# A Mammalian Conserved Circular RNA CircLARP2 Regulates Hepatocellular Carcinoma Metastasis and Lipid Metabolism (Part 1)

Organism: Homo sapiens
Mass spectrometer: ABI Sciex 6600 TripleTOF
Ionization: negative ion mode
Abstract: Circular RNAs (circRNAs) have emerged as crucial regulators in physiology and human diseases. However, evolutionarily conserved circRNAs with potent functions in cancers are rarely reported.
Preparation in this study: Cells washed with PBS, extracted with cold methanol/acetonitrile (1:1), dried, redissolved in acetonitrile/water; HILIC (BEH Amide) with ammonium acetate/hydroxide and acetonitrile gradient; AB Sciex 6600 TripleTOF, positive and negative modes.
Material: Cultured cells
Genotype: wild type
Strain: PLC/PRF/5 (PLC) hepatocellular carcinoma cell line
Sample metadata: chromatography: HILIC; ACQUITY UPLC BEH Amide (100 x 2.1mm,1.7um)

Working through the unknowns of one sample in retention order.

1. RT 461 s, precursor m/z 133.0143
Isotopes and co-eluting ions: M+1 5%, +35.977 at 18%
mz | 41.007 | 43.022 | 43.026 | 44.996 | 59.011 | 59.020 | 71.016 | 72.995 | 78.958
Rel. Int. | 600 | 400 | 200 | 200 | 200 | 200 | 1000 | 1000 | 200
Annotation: Ion formula C4H5O5-; adduct and structure open. This scan alone may not settle the call. Some main peaks are unassigned, so the spectrum may be mixed.

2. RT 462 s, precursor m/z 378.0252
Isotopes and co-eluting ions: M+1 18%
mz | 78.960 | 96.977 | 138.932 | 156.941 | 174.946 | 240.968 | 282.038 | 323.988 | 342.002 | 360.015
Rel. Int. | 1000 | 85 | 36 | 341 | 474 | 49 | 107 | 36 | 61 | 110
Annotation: Reads as inorganic or metal-containing ion. Estimated probability 0.80.

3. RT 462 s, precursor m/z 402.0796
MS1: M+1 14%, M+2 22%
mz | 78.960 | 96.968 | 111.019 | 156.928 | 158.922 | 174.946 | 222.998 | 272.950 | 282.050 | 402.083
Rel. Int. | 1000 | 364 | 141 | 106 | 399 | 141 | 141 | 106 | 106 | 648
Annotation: Ion formula probably C12H21NO12P-. May be an in-source fragment. Estimated probability 0.85.
Peak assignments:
78.960 O3P-
96.968 H2O4P-
402.083 precursor

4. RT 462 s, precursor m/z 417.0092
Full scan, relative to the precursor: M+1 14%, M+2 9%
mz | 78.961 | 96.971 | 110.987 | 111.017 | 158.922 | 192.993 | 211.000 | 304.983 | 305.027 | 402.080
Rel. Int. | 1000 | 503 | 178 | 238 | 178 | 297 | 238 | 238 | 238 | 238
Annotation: Ion C10H15N2O12P2-, likely [M-H]- of C10H16N2O12P2; structure open. Estimated probability 0.83.
Peak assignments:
96.971 H2O4P-
192.993 C4H7N2O3P2-
Possible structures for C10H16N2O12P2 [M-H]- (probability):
21% COP(=O)(O)OP(=O)(O)OCC1OC(n2ccc(=O)[nH]c2=O)C(O)C1O
8% COP(=O)(O)OC1C(COP(=O)(O)O)OC(n2ccc(=O)[nH]c2=O)C1O
6% Cc1cn(C2OC(COP(=O)(O)OP(=O)(O)O)C(O)C2O)c(=O)[nH]c1=O
4% CC1(O)C(O)C(COP(=O)(O)OP(=O)(O)O)OC1n1ccc(=O)[nH]c1=O
3% O=c1ccn(C2OC(COP(=O)(O)OP(=O)(O)O)C(CO)C2O)c(=O)[nH]1
58% other

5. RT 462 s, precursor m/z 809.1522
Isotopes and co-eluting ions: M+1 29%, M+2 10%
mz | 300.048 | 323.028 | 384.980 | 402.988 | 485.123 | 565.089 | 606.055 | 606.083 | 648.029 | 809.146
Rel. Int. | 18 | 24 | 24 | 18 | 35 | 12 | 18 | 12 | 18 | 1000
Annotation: Ion formula probably C25H39N4O22P2-. Estimated probability 0.58.
Peak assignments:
648.029 C14H24N3O22P2-
809.146 precursor
Possible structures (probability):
38% CC(=O)NC1C(OC2C(O)C(CO)OC(OP(=O)(O)OP(=O)(O)OCC3OC(n4ccc(=O)[nH]c4=O)C(O)C3O)C2NC(C)=O)OC(CO)C(O)C1O as [M-H]-
9% CC(=O)NC1C(OC2C(CO)OC(OP(=O)(O)OP(=O)(O)OCC3OC(n4ccc(=O)[nH]c4=O)C(O)C3O)C(NC(C)=O)C2O)OC(CO)C(O)C1O as [M-H]-
6% UDP-N-acetylmuramoyl-alanine, CC(=O)NC1C(OP(=O)(O)OP(=O)(O)OCC2OC(n3ccc(=O)[nH]c3=O)C(O)C2O)OC(CO)C(O)C1OC(C)C(=O)NC(C)C(=O)O as [M+CH3COO]-
47% other

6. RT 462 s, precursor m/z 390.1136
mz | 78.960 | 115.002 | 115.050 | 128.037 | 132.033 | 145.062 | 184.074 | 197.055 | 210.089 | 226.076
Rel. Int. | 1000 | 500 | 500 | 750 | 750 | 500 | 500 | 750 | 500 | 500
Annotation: Small ions: 115.050 C4H7N2O2-, 115.002 C4H3O4-.

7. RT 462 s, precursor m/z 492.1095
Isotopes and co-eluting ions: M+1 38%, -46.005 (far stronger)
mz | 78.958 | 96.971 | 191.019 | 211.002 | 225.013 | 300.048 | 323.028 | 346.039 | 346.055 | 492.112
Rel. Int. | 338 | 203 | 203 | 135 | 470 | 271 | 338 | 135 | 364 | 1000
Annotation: Ion formula probably C15H27NO15P-. This ion alone may not settle the call. Estimated probability 0.79.
Peak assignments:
78.958 O3P-
96.971 H2O4P-
191.019 C6H7O7-
300.048 C8H15NO9P-
346.055 C9H17NO11P-
492.112 precursor

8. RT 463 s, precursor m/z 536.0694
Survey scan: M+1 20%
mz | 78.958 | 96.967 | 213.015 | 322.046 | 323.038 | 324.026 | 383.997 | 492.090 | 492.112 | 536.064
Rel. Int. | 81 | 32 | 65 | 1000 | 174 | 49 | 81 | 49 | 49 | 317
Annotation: Ion C14H24N3O15P2-, likely [M-H]- of C14H25N3O15P2; structure open. Estimated probability 0.90.
Peak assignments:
78.958 O3P-
536.064 precursor
Possible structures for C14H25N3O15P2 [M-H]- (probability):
27% Cytidine diphosphate ribitol, N=c1ccn(C2OC(COP(=O)(O)OP(=O)(O)OCC(O)C(O)C(O)CO)C(O)C2O)c(O)n1
73% other

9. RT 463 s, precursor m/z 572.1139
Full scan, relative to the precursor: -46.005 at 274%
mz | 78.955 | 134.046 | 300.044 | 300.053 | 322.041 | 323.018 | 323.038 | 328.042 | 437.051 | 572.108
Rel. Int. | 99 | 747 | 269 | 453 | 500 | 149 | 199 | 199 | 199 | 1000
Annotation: Tentative formulas, best first: C18H27N3O16P-, score 0.08.

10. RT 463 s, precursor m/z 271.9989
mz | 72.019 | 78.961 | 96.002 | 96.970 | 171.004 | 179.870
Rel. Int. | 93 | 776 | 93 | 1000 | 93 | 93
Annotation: Ion formula probably C6H11NO7PS-. Estimated probability 0.56.
Peak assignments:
96.970 H2O4P-

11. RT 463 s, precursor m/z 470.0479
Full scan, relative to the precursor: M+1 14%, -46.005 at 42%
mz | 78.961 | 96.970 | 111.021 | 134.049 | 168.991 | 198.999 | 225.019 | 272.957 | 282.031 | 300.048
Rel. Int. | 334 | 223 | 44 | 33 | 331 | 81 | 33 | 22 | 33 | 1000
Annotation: Ion formula probably C12H18N5O11P2-. This ion alone may not settle the call.

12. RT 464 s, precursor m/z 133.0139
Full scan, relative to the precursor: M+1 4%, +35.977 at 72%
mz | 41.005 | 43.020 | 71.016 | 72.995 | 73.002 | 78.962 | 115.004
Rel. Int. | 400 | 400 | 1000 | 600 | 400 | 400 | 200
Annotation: Ion formula C4H5O5-; adduct and structure open. Some main peaks are unassigned, so the spectrum may be mixed.

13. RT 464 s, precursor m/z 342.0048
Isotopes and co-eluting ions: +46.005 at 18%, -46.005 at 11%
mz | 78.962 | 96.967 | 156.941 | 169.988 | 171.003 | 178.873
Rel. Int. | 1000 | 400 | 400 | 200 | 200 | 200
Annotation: Reads as inorganic or metal-containing ion. This scan alone may not settle the call. Estimated probability 0.78.

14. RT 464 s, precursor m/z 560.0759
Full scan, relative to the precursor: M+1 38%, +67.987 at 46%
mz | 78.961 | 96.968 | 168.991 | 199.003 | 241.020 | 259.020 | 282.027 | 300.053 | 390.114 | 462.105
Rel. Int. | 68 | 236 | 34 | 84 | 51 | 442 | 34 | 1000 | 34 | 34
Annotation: No confident match or formula.

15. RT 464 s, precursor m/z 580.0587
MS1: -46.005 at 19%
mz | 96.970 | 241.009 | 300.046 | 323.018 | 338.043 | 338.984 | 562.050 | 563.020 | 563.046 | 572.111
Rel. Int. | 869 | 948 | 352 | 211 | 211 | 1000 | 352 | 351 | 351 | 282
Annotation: Ion formula probably C15H24N3O17P2-. This scan alone may not settle the call. Estimated probability 0.76.
Peak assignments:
96.970 H2O4P-
562.050 C15H22N3O16P2- (loss of H2O)

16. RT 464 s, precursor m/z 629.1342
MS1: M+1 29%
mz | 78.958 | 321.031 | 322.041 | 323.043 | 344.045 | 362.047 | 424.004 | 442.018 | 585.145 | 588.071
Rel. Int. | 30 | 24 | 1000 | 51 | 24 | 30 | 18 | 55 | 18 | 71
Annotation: [M-H]- of C20H31N4O17P; a weak lead is CMP-N-glycoloyl-beta-neuraminic acid, Nc1ccn(C2OC(COP(=O)(O)OC3(C(=O)O)CC(O)C(NC(=O)CO)C(C(O)C(O)CO)O3)C(O)C2O)c(=O)n1 or something close to it. Estimated probability 0.51.
Peak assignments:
442.018 C11H13N3O14P-
Possible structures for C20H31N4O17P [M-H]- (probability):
41% CMP-N-glycoloyl-beta-neuraminic acid, Nc1ccn(C2OC(COP(=O)(O)OC3(C(=O)O)CC(O)C(NC(=O)CO)C(C(O)C(O)CO)O3)C(O)C2O)c(=O)n1
3% Nc1ccn(C2OC(COP(=O)(O)OCC(O)C(O)C3OC(O)(C(=O)O)CC(O)C3NC(=O)CO)C(O)C2O)c(=O)n1
56% other

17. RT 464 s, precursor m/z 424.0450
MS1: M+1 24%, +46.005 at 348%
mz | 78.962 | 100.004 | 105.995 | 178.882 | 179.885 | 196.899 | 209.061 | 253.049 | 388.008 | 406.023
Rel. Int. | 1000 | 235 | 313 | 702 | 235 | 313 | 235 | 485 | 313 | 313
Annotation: Ion formula probably C11H16N5O9P2-. This scan alone may not settle the call. Some main peaks are unassigned, so the spectrum may be mixed.

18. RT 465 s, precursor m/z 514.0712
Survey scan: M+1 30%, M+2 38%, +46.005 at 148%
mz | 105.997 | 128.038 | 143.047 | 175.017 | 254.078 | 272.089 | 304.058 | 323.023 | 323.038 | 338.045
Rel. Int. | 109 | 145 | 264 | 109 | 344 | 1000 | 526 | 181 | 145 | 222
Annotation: Tentative formulas, best first: C27H17NO8P-, score 0.29.

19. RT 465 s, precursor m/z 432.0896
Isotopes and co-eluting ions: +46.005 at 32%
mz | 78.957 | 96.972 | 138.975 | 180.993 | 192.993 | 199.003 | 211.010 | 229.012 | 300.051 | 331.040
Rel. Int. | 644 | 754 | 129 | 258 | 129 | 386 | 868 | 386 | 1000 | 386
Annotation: Ion C13H23NO13P-, likely [M-H]- of C13H24NO13P; structure open. This scan alone may not settle the call. Estimated probability 0.90.
Peak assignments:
211.010 C5H7O9-
229.012 C5H10O8P-
300.051 C8H15NO9P-

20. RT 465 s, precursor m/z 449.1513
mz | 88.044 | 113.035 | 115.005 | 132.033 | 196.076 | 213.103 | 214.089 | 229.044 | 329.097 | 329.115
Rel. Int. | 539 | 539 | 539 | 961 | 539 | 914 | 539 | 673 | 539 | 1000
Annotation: Ion C16H25N4O11-, likely [M-H]- of C16H26N4O11; structure open. This scan alone may not settle the call. Estimated probability 0.87.
Peak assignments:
113.035 C4H5N2O2-
196.076 C13H10NO-
213.103 C13H13N2O-
214.089 C13H12NO2-

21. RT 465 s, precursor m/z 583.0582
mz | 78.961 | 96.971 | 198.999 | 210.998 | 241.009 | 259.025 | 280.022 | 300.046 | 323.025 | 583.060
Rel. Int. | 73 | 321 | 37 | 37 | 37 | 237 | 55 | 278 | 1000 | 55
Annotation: Ion formula probably C15H25N2O18P2-. This ion alone may not settle the call. Estimated probability 0.52.
Peak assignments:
96.971 H2O4P-
280.022 C8H11NO8P-
583.060 precursor

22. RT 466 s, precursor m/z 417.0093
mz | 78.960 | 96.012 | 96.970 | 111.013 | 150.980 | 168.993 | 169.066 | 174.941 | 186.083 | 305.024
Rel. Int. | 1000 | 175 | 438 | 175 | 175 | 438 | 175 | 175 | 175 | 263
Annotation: Ion C10H15N2O12P2-, likely [M-H]- of C10H16N2O12P2; structure open. This scan alone may not settle the call. Estimated probability 0.87.
Peak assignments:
78.960 O3P-
96.970 H2O4P-
150.980 C3H4O5P-
168.993 C2H7N2O3P2-
Possible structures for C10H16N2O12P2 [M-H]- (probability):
23% COP(=O)(O)OP(=O)(O)OCC1OC(n2ccc(=O)[nH]c2=O)C(O)C1O
6% COP(=O)(O)OC1C(COP(=O)(O)O)OC(n2ccc(=O)[nH]c2=O)C1O
4% Cc1cn(C2OC(COP(=O)(O)OP(=O)(O)O)C(O)C2O)c(=O)[nH]c1=O
4% CC1(O)C(O)C(COP(=O)(O)OP(=O)(O)O)OC1n1ccc(=O)[nH]c1=O
4% O=c1ccn(C2OC(COP(=O)(O)OP(=O)(O)O)C(CO)C2O)c(=O)[nH]1
59% other

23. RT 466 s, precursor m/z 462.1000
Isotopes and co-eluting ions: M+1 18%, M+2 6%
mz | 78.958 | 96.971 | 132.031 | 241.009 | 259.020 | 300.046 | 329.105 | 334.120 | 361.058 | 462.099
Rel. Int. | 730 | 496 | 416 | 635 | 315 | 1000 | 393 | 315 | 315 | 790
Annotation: Ion C14H25NO14P-, likely [M-H]- of C14H26NO14P; structure open. This scan alone may not settle the call. Estimated probability 0.76.
Peak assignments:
78.958 O3P-
96.971 H2O4P-
132.031 C4H6NO4-
259.020 C6H12O9P-
462.099 precursor
Possible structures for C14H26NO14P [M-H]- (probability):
14% 6-(N-acetyl-glucosaminyl-1-phosphono)-mannose, CC(=O)NC1C(OP(=O)(O)OCC2OC(O)C(O)C(O)C2O)OC(CO)C(O)C1O
5% beta-Galp6P-(1->4)-GlcpNAc, CC(=O)NC1C(O)OC(CO)C(OC2OC(COP(=O)(O)O)C(O)C(O)C2O)C1O
3% CC(=O)NC1C(OC2C(O)C(O)C(O)C(OP(=O)(O)O)C2O)OC(CO)C(O)C1O
3% CC(=O)NC1C(O)OC(CO)C(OC2OC(CO)C(OP(=O)(O)O)C(O)C2O)C1O
75% other

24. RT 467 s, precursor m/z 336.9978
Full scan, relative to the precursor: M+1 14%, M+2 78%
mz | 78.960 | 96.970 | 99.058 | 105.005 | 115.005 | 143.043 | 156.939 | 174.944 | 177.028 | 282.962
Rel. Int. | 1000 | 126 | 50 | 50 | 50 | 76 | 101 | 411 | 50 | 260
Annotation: Reads as inorganic or metal-containing ion. Estimated probability 0.80.

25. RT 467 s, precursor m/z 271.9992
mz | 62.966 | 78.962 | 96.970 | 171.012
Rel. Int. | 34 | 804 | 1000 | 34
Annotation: Reads as inorganic or metal-containing ion. Estimated probability 0.80.

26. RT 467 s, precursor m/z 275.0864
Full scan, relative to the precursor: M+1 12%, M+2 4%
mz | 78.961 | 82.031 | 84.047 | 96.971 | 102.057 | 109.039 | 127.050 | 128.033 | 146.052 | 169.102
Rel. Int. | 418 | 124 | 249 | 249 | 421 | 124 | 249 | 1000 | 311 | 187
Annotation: Ion C10H15N2O7-, likely [M-H]- of C10H16N2O7; structure open.

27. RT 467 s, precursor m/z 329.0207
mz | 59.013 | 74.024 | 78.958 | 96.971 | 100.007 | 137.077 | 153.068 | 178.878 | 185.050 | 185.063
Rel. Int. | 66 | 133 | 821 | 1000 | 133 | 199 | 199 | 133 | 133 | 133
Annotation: Ion C8H14N2O8PS-, likely [M-H]- of C8H15N2O8PS; structure open. Estimated probability 0.84.
Peak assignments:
59.013 C2H3O2-
74.024 C2H4NO2-
78.958 O3P-
96.971 H2O4P-
Possible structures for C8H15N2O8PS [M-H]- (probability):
16% O=C(O)CNC(=O)C(CS)NC(=O)CCOP(=O)(O)O (in silico)
84% other

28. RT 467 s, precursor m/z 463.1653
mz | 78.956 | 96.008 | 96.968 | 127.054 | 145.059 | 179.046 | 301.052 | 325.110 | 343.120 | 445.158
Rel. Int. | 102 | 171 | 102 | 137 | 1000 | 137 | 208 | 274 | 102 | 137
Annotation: Ion formula probably C17H27N4O11-. This scan alone may not settle the call.

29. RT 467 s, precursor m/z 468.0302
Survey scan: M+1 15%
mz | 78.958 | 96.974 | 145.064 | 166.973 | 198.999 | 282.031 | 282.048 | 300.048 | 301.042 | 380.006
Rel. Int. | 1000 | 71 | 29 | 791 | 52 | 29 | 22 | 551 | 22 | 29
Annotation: Reads as inorganic or metal-containing ion. Estimated probability 0.80.

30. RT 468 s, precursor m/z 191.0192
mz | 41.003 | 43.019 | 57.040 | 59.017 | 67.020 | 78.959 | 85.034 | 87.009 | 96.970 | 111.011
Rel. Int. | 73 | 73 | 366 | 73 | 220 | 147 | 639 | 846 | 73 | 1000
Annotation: Likely Citric acid, O=C(O)CC(O)(CC(=O)O)C(=O)O (C6H8O7, [M-H]-). Some main peaks are unassigned, so the spectrum may be mixed.

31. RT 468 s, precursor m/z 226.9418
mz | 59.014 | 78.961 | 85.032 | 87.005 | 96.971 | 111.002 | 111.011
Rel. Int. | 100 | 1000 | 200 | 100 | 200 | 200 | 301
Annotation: Reads as inorganic or metal-containing ion. This scan alone may not settle the call. Estimated probability 0.78.

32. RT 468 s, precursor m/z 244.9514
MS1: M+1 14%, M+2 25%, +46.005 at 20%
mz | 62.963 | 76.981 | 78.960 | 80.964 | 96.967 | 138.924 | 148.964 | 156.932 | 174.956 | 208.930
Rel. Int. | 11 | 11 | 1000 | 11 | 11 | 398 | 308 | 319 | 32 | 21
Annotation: Reads as inorganic or metal-containing ion. Estimated probability 0.80.

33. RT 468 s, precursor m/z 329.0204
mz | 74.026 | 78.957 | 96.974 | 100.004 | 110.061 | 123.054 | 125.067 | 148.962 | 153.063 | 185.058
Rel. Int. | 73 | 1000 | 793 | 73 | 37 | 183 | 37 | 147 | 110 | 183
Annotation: Ion C8H14N2O8PS-, likely [M-H]- of C8H15N2O8PS; structure open. Likely class: Carboxylic acids and derivatives. Estimated probability 0.86.
Peak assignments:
96.974 C4HOS-
100.004 C3H2NO3-
Possible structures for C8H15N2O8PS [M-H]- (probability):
16% O=C(O)CNC(=O)C(CS)NC(=O)CCOP(=O)(O)O (in silico)
84% other

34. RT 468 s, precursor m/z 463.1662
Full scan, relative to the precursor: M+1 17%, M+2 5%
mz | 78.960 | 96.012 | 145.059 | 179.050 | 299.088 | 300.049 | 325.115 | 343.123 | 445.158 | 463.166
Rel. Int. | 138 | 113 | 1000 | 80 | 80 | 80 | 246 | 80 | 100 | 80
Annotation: Ion formula C17H27N4O11-; adduct and structure open. This scan alone may not settle the call.
